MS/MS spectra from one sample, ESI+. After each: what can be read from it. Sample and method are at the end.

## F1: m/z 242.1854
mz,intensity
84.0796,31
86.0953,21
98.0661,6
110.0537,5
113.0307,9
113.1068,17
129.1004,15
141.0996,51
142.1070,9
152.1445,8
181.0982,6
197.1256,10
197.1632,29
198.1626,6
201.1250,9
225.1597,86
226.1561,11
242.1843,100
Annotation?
Likely formula C12H23N3O2 ([M+H]+, ion C12H24N3O2+). A better scan would help confirm this. Confidence 0.71. Elutes at 0.6 min.
Ranked candidates: H-Lys-Leu-OH, CC(C)CC(NC(=O)C(N)CCCCN)C(=O)O as [M+H-H2O]+, p=15%; 3-(4-aminobutyl)-6-(2-methylpropyl)piperazine-2,5-dione, CC(C)CC1NC(=O)C(CCCCN)NC1=O as [M+H]+, p=4%; something else, p=81%
Annotated peaks: 84.0796 C5H10N+; 86.0953 C5H12N+; 113.1068 C6H13N2+; 197.1632 C11H21N2O+ (loss of CH3NO); 225.1597 C12H21N2O2+ (loss of NH3); 226.1561 C11H20N3O2+ (loss of CH4); 242.1843 precursor

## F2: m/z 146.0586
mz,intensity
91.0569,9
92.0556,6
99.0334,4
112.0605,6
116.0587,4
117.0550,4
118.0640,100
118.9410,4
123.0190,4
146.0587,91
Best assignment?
Ion formula probably C7H9NNaO+. A better scan would help confirm this. Elutes at 0.9 min.

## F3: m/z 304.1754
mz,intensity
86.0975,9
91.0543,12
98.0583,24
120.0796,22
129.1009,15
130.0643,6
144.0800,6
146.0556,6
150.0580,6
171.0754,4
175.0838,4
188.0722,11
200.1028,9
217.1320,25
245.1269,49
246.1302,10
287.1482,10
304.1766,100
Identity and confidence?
[M+H]+ of C15H21N5O2; probably N=C(N)NCCCC1NC(=O)C(Cc2ccccc2)NC1=O or a near isomer. Class: Carboxylic acids and derivatives. Confidence 0.73. Elutes at 0.9 min.
Ranked candidates for C15H21N5O2 [M+H]+: N=C(N)NCCCC1NC(=O)C(Cc2ccccc2)NC1=O, p=73%; something else, p=27%
Annotated peaks: 91.0543 C7H7+; 129.1009 C6H13N2O+; 130.0643 C9H8N+; 144.0800 C10H10N+; 217.1320 C13H17N2O+ (loss of C2H5N3O); 245.1269 C14H17N2O2+ (loss of CH5N3); 287.1482 C15H19N4O2+ (loss of NH3); 304.1766 precursor

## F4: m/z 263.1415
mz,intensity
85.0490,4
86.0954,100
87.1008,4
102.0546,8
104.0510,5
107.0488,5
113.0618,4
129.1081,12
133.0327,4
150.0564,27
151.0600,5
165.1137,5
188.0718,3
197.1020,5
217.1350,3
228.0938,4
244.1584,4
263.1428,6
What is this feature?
Tentatively H-Ile-Met-OH, CCC(C)C(N)C(=O)NC(CCSC)C(=O)O or a related isomer (C11H22N2O3S, [M+H]+). Class: Carboxylic acids and derivatives. A better scan would help confirm this. Confidence 0.54. Elutes at 0.9 min.
Ranked candidates for C11H22N2O3S [M+H]+: H-Ile-Met-OH, CCC(C)C(N)C(=O)NC(CCSC)C(=O)O, p=18%; Leu-met, CSCCC(NC(=O)C(N)CC(C)C)C(=O)O, p=3%; something else, p=79%
Annotated peaks: 86.0954 C5H12N+; 102.0546 C4H8NO2+; 107.0488 C7H7O+; 263.1428 precursor

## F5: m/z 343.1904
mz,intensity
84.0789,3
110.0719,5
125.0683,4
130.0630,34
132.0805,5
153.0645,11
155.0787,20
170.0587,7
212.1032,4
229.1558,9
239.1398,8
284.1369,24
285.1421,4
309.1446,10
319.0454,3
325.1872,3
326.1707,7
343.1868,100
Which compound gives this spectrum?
The ion is C17H23N6O2+. Class: Indoles and derivatives. A better scan would help confirm this. Confidence 0.96. Elutes at 1.0 min.
Annotated peaks: 110.0719 C5H8N3+; 132.0805 C9H10N+; 153.0645 C7H9N2O2+; 155.0787 C5H9N5O+•; 170.0587 C11H8NO+; 229.1558 C14H19N3+•; 239.1398 C15H17N3+•; 309.1446 C16H17N6O+ (loss of CH6O); 343.1868 precursor

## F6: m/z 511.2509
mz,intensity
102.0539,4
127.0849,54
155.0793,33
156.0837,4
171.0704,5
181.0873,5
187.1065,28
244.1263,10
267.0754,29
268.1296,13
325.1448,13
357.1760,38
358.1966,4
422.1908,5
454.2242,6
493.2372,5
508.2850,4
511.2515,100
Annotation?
Tentatively CC(NC(=O)C1CCCN1C(=O)CNC(=O)C1CC(O)CN1C(=O)C1CCCN1C(=O)CN)C(=O)O or a related isomer (C22H34N6O8, [M+H]+). Class: Polypeptides. Confidence 0.52. Elutes at 0.6 min.
Ranked candidates for C22H34N6O8 [M+H]+: CC(NC(=O)C1CCCN1C(=O)CNC(=O)C1CC(O)CN1C(=O)C1CCCN1C(=O)CN)C(=O)O, p=52%; something else, p=48%
Annotated peaks: 102.0539 C4H8NO2+; 155.0793 C5H9N5O+•; 187.1065 C8H15N2O3+; 267.0754 C15H11N2O3+; 357.1760 C15H25N4O6+; 358.1966 C16H28N3O6+; 422.1908 C20H28N3O7+ (loss of C2H7N3O); 493.2372 C22H33N6O7+ (loss of H2O); 511.2515 precursor

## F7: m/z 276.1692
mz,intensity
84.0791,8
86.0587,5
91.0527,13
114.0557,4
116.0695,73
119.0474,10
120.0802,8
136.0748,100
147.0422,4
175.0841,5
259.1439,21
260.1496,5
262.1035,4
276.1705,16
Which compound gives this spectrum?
Likely formula C15H21N3O2 ([M+H]+, ion C15H22N3O2+). Class: Carboxylic acids and derivatives. Confidence 0.72. Elutes at 0.7 min.
Ranked candidates for C15H21N3O2 [M+H]+: 3-(4-aminobutyl)-6-benzylpiperazine-2,5-dione, NCCCCC1NC(=O)C(Cc2ccccc2)NC1=O, p=22%; CC(C)C1(C)N=C(C(N)Cc2ccc(O)cc2)NC1=O, p=6%; something else, p=72%
Annotated peaks: 86.0587 C4H8NO+; 116.0695 C5H10NO2+; 119.0474 C6H5N3+•; 136.0748 C8H10NO+; 259.1439 C15H19N2O2+ (loss of NH3); 276.1705 precursor

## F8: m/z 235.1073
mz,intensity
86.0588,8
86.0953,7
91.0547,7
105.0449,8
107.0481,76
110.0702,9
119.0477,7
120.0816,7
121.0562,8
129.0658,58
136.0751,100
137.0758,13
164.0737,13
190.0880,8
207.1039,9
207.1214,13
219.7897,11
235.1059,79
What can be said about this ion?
Likely formula C12H14N2O3 ([M+H]+, ion C12H15N2O3+). Confidence 0.88. Elutes at 0.7 min.
Ranked candidates for C12H14N2O3 [M+H]+: cyclo(L-Tyr-Ala), CC1NC(=O)C(Cc2ccc(O)cc2)NC1=O, p=38%; something else, p=62%
Annotated peaks: 86.0588 C4H8NO+; 91.0547 C7H7+; 105.0449 C6H5N2+; 107.0481 C7H7O+; 119.0477 C8H7O+; 129.0658 C5H9N2O2+; 136.0751 C8H10NO+ (loss of C4H5NO2); 235.1059 precursor

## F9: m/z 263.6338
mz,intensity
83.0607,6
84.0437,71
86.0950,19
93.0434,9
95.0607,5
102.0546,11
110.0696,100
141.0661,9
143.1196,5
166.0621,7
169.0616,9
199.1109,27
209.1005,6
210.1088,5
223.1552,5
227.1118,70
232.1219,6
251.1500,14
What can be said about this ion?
No confident match or formula. Elutes at 0.7 min.

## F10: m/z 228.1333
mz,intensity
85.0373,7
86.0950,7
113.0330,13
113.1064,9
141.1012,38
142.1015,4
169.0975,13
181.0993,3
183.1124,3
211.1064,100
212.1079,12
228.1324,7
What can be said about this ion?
Likely formula C10H17N3O3 ([M+H]+, ion C10H18N3O3+). Class: Carboxylic acids and derivatives. Confidence 0.87. Elutes at 0.7 min.
Ranked candidates for C10H17N3O3 [M+H]+: Cordycedipeptide A, CCC(C)C1NC(=O)C(CC(N)=O)NC1=O, p=39%; CC(C)CC1NC(=O)C(CC(N)=O)NC1=O, p=20%; something else, p=41%
Annotated peaks: 86.0950 C5H12N+; 113.0330 C4H5N2O2+; 113.1064 C6H13N2+; 141.1012 C7H13N2O+ (loss of C3H5NO2); 169.0975 C8H13N2O2+ (loss of C2H5NO); 211.1064 C10H15N2O3+ (loss of NH3); 228.1324 precursor

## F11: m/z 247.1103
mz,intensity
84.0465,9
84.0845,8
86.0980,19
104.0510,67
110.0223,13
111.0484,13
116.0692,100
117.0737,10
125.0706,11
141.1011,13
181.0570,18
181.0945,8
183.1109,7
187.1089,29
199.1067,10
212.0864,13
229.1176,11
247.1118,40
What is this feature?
The ion is C10H19N2O3S+. A better scan would help confirm this. Elutes at 0.6 min.

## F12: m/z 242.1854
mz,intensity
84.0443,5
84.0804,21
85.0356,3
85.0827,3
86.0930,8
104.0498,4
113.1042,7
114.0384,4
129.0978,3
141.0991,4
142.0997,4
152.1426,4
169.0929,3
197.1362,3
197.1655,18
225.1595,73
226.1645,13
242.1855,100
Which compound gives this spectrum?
Ion formula probably C12H24N3O2+. A better scan would help confirm this. Confidence 0.89. Elutes at 0.7 min.
Annotated peaks: 84.0443 C4H6NO+; 84.0804 C5H10N+; 104.0498 C7H6N+; 152.1426 C10H18N+ (loss of C2H6N2O2); 197.1655 C11H21N2O+ (loss of CH3NO); 225.1595 C12H21N2O2+ (loss of NH3); 242.1855 precursor

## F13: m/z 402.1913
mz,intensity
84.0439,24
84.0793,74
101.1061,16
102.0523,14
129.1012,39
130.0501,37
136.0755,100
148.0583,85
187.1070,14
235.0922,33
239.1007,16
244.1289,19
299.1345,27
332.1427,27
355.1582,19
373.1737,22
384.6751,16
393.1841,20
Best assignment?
Low-mass fragments fit 130.0501 C5H8NO3+, 101.1061 C5H13N2+, 84.0793 C5H10N+, 84.0439 C4H6NO+. Commonly read as 84.0793 (lysine or pipecolate immonium), 84.0439 (glutamate or glutamine fragment), though other structures fit. Elutes at 0.8 min.

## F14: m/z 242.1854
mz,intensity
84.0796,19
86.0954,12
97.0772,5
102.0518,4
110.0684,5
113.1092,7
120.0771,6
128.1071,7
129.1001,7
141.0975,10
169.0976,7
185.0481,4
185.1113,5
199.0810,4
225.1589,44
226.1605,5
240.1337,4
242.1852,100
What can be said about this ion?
Likely formula C12H23N3O2 ([M+H]+, ion C12H24N3O2+). Confidence 0.72. Elutes at 0.7 min.
Annotated peaks: 84.0796 C5H10N+; 86.0954 C5H12N+; 128.1071 C7H14NO+; 169.0976 C8H13N2O2+ (loss of C4H11N); 225.1589 C12H21N2O2+ (loss of NH3); 242.1852 precursor

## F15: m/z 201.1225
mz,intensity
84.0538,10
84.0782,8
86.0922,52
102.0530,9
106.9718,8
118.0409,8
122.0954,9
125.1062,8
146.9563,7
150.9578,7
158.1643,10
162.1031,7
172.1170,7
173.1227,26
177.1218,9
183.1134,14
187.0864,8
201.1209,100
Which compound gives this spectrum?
Unassigned. Elutes at 0.7 min.

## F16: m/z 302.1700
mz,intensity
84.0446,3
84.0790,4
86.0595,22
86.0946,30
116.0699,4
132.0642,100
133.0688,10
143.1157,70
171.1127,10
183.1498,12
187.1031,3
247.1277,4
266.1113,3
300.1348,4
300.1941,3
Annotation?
Low-mass fragments fit 132.0642 C5H10NO3+, 86.0595 C4H8NO+. Elutes at 0.7 min.

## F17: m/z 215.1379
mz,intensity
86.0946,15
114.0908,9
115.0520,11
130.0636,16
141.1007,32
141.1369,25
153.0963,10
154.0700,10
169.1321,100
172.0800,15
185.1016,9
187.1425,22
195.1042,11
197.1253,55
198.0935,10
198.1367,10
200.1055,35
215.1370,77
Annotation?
Ion formula probably C10H19N2O3+. Confidence 0.57. Elutes at 0.7 min.
Annotated peaks: 114.0908 C6H12NO+; 130.0636 C9H8N+ (loss of CH11NO3); 141.1007 C7H13N2O+ (loss of C3H6O2); 169.1321 C9H17N2O+ (loss of CH2O2); 187.1425 C9H19N2O2+ (loss of CO); 215.1370 precursor

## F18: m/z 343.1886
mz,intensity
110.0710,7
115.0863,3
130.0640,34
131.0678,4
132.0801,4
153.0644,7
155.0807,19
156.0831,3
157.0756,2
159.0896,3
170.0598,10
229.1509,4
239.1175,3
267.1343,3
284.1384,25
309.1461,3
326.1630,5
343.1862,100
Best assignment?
Tentatively NC(N)=NCCCC1NC(=O)C(Cc2c[nH]c3ccccc23)NC1=O or a related isomer (C17H22N6O2, [M+H]+). Class: Indoles and derivatives. Confidence 0.51. Elutes at 1.0 min.
Ranked candidates for C17H22N6O2 [M+H]+: NC(N)=NCCCC1NC(=O)C(Cc2c[nH]c3ccccc23)NC1=O, p=51%; something else, p=49%
Annotated peaks: 110.0710 C5H8N3+; 115.0863 C5H11N2O+; 130.0640 C9H8N+; 132.0801 C9H10N+; 155.0807 C7H11N2O2+; 157.0756 C10H9N2+; 170.0598 C11H8NO+; 239.1175 C15H15N2O+; 267.1343 C14H15N6+ (loss of C3H8O2); 284.1384 C16H18N3O2+ (loss of CH5N3); 309.1461 C16H17N6O+ (loss of CH6O); 343.1862 precursor

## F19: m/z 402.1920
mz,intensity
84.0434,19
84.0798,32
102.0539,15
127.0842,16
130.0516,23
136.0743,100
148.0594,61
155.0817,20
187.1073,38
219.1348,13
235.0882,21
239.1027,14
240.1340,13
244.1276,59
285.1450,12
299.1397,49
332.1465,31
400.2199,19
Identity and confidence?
Low-mass fragments fit 102.0539 C4H8NO2+, 84.0798 C5H10N+. Commonly read as 84.0798 (lysine or pipecolate immonium), though other structures fit. Elutes at 0.8 min.

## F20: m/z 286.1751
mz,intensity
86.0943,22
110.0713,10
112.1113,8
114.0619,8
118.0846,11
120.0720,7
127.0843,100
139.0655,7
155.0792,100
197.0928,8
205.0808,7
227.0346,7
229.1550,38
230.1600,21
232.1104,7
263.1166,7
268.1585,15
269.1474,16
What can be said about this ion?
Ion formula probably C13H24N3O4+. Elutes at 1.0 min.

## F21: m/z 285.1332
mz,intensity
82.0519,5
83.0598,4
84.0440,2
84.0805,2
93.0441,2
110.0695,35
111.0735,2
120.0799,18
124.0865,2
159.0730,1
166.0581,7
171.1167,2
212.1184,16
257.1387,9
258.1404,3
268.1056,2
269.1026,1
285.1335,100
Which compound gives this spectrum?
The ion is C15H17N4O2+. Class: Carboxylic acids and derivatives. Confidence 1.00. Elutes at 0.8 min.
Annotated peaks: 83.0598 C4H7N2+; 84.0440 C4H6NO+; 84.0805 C5H10N+; 93.0441 C5H5N2+; 124.0865 C6H10N3+; 171.1167 C13H15+; 212.1184 C13H14N3+ (loss of C2H3NO2); 257.1387 C14H17N4O+ (loss of CO); 268.1056 C15H14N3O2+ (loss of NH3); 269.1026 C14H13N4O2+ (loss of CH4); 285.1335 precursor

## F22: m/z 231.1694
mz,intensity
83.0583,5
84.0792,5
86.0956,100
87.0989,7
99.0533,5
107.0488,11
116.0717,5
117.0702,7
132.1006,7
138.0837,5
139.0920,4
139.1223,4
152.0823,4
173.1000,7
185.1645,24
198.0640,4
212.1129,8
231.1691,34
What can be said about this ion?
Likely formula C11H22N2O3 ([M+H]+, ion C11H23N2O3+). Class: Carboxylic acids and derivatives. A better scan would help confirm this. Confidence 0.92. Elutes at 0.8 min.
Ranked candidates for C11H22N2O3 [M+H]+: CCCCNCC(=O)NC(C(=O)O)C(C)C, p=30%; H-Ile-Val-OH, CCC(C)C(N)C(=O)NC(C(=O)O)C(C)C, p=3%; Valylleucine, CC(C)CC(NC(=O)C(N)C(C)C)C(=O)O, p=3%; something else, p=64%
Annotated peaks: 86.0956 C5H12N+; 107.0488 C7H7O+; 117.0702 C9H9+; 132.1006 C6H14NO2+ (loss of C5H9NO); 139.1223 C8H15N2+ (loss of C3H8O3); 185.1645 C10H21N2O+ (loss of CH2O2); 231.1691 precursor

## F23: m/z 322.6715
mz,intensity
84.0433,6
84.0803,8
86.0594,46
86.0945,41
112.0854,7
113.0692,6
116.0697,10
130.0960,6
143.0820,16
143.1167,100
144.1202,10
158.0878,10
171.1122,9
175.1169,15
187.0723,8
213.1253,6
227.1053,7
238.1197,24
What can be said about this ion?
Low-mass fragments fit 116.0697 C5H10NO2+, 86.0594 C4H8NO+, 84.0803 C5H10N+. Elutes at 0.7 min.

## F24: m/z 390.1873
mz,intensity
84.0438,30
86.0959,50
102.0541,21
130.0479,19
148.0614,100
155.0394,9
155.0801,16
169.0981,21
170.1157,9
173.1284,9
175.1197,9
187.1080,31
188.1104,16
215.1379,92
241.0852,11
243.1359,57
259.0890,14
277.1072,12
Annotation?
Ion formula probably C16H28N3O8+. Confidence 0.78. Elutes at 0.6 min.
Ranked candidates for C16H27N3O8 [M+H]+: Ile-Glu-Glu, CCC(C)C(N)C(=O)NC(CCC(=O)O)C(=O)NC(CCC(=O)O)C(=O)O, p=9%; Leu-Glu-Glu, CC(C)CC(N)C(=O)NC(CCC(=O)O)C(=O)NC(CCC(=O)O)C(=O)O, p=4%; something else, p=87%
Annotated peaks: 84.0438 C4H6NO+; 86.0959 C5H12N+; 102.0541 C4H8NO2+; 155.0801 C7H11N2O2+; 173.1284 C8H17N2O2+; 187.1080 C8H15N2O3+; 215.1379 C10H19N2O3+; 241.0852 C15H13O3+; 243.1359 C14H17N3O+•; 277.1072 C15H17O5+

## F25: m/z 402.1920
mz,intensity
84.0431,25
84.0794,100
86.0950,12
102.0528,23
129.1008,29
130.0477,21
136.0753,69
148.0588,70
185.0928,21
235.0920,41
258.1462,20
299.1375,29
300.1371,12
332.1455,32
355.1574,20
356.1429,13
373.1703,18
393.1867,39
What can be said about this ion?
Low-mass fragments fit 86.0950 C5H12N+, 84.0794 C5H10N+. Commonly read as 84.0794 (lysine or pipecolate immonium), though other structures fit. Elutes at 0.7 min.

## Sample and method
Study organism: Homo sapiens
MS platform: maXis
Medium: brain heart infusion broth
Material: culture supernatant
Method: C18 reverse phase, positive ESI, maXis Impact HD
Strain: Bacteroides fragilis 3 1 12
Setting: anaerobic
Extract: SPE, 100% methanol elution
Title: HMP cultures full set
Repository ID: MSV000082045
